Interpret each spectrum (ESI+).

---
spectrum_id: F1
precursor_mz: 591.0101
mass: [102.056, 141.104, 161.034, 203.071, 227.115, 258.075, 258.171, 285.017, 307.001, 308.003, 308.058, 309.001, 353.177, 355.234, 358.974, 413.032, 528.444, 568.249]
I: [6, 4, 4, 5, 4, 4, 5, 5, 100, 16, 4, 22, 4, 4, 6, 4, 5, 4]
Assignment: Ion formula C20H18Cl2N8NaO4S2+; adduct and structure open. A better scan would help confirm this. tR 3.5 min.
Peaks:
m/z 102.056 C4H8NO2+

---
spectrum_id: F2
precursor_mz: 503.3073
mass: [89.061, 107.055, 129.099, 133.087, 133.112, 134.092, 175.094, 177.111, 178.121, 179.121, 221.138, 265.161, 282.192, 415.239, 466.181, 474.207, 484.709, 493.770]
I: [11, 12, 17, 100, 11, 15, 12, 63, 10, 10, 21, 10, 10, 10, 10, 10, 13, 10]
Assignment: Ion formula C22H47O12+; adduct and structure open. A better scan would help confirm this. tR 3.7 min.

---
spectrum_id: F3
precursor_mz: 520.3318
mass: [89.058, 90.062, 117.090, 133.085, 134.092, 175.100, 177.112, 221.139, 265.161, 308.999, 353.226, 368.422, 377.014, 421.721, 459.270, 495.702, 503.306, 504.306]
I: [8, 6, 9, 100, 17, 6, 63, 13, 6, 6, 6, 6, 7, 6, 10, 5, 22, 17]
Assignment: [M+NH4]+ of C22H46O12, probably undecaethylene glycol, OCCOCCOCCOCCOCCOCCOCCOCCOCCOCCOCCO. tR 3.7 min.
Peaks:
m/z 117.090 C6H13O2+
m/z 133.085 C6H13O3+ (*CCOCCOCCO)
m/z 177.112 C8H17O4+ (*CCOCCOCCOCCO)
m/z 221.139 C10H21O5+ (*CCOCCOCCOCCOCCO)
m/z 503.306 C22H47O12+ (loss of NH3)
Ranked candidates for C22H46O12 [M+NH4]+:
undecaethylene glycol, OCCOCCOCCOCCOCCOCCOCCOCCOCCOCCOCCO 84%
CCOC(O)COCCOCCOCCOCCOCCOCCOCCOCCOCCO 5%
something else 11%

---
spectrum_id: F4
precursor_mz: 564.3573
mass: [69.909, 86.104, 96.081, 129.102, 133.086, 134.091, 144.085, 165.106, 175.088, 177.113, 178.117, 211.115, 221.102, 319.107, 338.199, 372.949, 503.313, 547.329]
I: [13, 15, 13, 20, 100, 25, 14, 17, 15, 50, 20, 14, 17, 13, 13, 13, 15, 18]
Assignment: Ion formula probably C24H54NO13+. tR 3.8 min.

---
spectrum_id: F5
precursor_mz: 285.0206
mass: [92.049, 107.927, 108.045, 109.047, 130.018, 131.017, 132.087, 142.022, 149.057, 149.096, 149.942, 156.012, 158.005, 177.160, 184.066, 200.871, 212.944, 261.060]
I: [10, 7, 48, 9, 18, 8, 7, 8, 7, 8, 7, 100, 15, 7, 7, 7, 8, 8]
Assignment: [M+H]+ of C10H9ClN4O2S; best candidate, uncertain: Sulfaclozine, Nc1ccc(S(=O)(=O)Nc2cncc(Cl)n2)cc1. Likely class: Benzene and substituted derivatives. tR 3.8 min.
Peaks:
m/z 92.049 C6H6N+
m/z 108.045 C6H6NO+
m/z 131.017 C5H7O2S+
m/z 149.942 C3HClNO2S+
m/z 156.012 C6H6NO2S+
Ranked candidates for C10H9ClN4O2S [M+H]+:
Sulfaclozine, Nc1ccc(S(=O)(=O)Nc2cncc(Cl)n2)cc1 56%
Sulfachloropyridazine, Nc1ccc(S(=O)(=O)Nc2ccc(Cl)nn2)cc1 37%
sulfachlorpyrazine, Nc1ccc(S(=O)(=O)Nc2cnc(Cl)cn2)cc1 3%
something else 4%

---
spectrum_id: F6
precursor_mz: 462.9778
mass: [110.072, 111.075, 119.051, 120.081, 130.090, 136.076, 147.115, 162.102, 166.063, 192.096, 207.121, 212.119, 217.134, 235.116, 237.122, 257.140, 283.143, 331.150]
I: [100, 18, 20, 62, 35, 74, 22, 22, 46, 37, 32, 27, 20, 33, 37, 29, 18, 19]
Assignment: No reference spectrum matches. No formula scored well. By mass alone: 120.081 C8H10N+. tR 4.3 min.

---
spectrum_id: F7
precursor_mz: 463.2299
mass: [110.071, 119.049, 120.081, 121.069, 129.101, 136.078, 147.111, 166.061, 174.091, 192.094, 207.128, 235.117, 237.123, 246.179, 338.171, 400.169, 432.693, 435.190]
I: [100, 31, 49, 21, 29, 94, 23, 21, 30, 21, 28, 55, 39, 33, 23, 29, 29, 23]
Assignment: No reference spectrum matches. No formula scored well. By mass alone: 147.111 C6H15N2O2+, 120.081 C8H10N+. tR 4.3 min.

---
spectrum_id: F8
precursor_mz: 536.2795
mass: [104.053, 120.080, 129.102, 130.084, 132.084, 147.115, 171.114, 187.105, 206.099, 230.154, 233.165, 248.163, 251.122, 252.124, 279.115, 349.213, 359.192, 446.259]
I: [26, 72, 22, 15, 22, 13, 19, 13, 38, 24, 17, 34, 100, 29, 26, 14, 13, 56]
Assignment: Ion formula probably C28H42NO9+. This spectrum alone may not be enough to confirm it. Much of the strong signal is not assigned to this ion. tR 4.7 min.

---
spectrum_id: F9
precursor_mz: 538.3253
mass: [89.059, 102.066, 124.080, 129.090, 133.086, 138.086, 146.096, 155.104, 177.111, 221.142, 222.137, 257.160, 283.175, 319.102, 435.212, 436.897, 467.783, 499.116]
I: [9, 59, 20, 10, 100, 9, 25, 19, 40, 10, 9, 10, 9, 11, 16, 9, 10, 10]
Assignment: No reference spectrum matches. No formula scored well. By mass alone: 146.096 C10H12N+, 89.059 C4H9O2+. tR 4.9 min.

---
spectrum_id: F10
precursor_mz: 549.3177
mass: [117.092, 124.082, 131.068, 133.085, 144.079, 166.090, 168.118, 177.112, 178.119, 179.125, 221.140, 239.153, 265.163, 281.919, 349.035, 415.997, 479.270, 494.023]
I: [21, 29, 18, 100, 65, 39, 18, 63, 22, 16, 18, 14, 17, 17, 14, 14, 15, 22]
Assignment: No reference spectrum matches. No formula scored well. By mass alone: 117.092 C6H13O2+. tR 4.9 min.

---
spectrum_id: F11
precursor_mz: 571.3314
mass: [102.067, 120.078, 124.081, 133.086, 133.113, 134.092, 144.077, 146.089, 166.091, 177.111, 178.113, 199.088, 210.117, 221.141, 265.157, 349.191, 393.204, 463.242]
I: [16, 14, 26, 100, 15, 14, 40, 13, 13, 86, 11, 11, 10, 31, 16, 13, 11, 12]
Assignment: Ion formula probably C26H51O13+. A better scan would help confirm this. tR 4.9 min.
Peaks:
m/z 133.086 C6H13O3+
m/z 177.111 C8H17O4+
m/z 265.157 C19H21O+

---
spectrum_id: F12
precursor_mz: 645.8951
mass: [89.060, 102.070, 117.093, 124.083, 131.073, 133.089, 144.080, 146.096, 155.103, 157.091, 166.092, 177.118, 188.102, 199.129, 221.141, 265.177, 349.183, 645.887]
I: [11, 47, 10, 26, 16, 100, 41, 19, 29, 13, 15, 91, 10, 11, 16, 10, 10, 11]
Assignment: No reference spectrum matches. No formula scored well. By mass alone: 89.060 C4H9O2+. tR 5.1 min.

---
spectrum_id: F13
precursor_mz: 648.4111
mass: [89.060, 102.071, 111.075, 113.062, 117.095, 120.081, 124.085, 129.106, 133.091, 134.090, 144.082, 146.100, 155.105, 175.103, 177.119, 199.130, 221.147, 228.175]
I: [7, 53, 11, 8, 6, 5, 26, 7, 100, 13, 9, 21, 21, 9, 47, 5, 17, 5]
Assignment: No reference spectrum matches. No formula scored well. By mass alone: 120.081 C8H10N+, 89.060 C4H9O2+. tR 5.1 min.

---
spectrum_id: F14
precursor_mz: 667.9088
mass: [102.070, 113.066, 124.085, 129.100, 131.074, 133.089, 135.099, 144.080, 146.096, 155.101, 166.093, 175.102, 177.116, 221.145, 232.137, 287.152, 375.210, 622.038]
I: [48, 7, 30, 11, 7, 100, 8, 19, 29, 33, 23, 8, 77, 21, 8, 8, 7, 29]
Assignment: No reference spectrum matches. No formula scored well. By mass alone: 146.096 C10H12N+, 144.080 C10H10N+. tR 5.2 min.

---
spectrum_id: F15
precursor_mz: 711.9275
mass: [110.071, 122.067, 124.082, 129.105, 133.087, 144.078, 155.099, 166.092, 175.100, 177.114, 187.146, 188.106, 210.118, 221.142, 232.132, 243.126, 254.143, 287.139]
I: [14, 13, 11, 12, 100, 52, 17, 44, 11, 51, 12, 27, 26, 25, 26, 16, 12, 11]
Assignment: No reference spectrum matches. No formula scored well. tR 5.2 min.

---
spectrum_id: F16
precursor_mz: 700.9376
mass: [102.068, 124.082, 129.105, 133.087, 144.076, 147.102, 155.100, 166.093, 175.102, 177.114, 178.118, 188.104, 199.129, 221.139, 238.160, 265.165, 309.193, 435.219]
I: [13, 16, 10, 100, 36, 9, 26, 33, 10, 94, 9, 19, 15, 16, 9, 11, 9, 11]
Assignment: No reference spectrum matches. No formula scored well. tR 5.2 min.

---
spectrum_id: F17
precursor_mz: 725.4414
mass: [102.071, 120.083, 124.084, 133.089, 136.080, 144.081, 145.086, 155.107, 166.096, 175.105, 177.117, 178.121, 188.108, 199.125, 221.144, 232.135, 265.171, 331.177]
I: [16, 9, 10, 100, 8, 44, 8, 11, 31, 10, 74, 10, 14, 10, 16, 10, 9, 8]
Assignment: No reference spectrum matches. No formula scored well. By mass alone: 155.107 C9H15O2+, 144.081 C10H10N+. tR 5.3 min.

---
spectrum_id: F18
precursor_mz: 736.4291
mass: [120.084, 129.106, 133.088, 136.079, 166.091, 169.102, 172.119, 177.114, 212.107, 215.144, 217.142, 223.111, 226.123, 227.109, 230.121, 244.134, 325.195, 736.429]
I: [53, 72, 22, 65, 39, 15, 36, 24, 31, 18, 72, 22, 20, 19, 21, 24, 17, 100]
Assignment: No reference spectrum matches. No formula scored well. By mass alone: 169.102 C13H13+. tR 5.3 min.

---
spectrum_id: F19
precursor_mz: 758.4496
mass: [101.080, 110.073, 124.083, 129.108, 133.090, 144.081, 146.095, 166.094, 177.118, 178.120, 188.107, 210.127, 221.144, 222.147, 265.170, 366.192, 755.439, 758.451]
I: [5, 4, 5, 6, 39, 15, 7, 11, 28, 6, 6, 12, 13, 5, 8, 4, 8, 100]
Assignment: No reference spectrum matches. No formula scored well. By mass alone: 144.081 C10H10N+. tR 5.3 min.

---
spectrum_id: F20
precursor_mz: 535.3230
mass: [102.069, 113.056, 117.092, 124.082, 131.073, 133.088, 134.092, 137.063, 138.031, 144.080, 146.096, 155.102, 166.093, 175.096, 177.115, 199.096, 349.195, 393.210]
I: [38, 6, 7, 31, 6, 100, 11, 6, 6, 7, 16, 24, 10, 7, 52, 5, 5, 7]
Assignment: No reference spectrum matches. No formula scored well. By mass alone: 146.096 C10H12N+, 117.092 C6H13O2+. tR 5.4 min.

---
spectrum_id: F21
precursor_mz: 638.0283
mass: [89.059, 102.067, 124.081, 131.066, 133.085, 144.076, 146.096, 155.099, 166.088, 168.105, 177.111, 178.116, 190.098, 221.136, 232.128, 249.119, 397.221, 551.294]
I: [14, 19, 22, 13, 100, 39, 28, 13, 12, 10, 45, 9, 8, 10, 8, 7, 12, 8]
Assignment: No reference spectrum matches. No formula scored well. By mass alone: 146.096 C10H12N+, 89.059 C4H9O2+. tR 5.6 min.

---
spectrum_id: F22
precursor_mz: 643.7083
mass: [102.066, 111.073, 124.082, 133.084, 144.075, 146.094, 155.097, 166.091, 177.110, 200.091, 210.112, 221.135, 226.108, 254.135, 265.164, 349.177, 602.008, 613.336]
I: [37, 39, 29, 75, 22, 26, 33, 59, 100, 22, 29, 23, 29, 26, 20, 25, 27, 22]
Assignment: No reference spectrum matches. No formula scored well. By mass alone: 144.075 C5H10N3O2+. tR 5.7 min.

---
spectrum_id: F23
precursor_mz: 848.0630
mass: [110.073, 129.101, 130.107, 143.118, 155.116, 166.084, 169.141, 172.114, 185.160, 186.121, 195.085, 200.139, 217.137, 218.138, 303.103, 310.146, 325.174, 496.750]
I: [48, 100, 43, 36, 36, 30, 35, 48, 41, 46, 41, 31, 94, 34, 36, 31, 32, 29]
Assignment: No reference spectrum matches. No formula scored well. By mass alone: 143.118 C7H15N2O+. tR 6.3 min.

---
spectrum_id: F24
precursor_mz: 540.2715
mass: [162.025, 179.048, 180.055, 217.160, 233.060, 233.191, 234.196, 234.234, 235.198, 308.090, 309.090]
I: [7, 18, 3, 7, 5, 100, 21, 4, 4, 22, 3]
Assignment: Ion formula probably C26H42N3O7S+. tR 6.4 min.
Peaks:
m/z 233.191 C16H25O+
m/z 308.090 C10H18N3O6S+

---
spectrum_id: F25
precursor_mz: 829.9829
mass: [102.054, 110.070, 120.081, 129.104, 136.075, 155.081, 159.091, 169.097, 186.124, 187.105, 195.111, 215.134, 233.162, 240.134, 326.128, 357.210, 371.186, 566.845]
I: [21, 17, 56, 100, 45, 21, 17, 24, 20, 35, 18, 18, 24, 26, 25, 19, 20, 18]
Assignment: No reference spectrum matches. No formula scored well. By mass alone: 120.081 C8H10N+, 102.054 C4H8NO2+. tR 6.4 min.

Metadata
Organism or sample type: Homo sapiens
Instrument: maXis
Method: aqueous extract, maXis
Material: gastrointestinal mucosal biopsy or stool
Dataset: Human dataset
